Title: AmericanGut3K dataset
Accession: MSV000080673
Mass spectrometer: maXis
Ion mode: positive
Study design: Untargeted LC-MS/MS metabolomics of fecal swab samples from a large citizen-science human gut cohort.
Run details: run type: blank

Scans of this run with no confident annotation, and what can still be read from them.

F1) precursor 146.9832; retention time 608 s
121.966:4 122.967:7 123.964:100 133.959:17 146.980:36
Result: Likely inorganic or metal-containing ion. Confidence 0.80.

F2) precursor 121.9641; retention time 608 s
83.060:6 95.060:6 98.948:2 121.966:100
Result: Likely inorganic or metal-containing ion. A better scan would help confirm this. Confidence 0.68.

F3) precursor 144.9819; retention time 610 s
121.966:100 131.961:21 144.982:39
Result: Likely inorganic or metal-containing ion. Confidence 0.80.
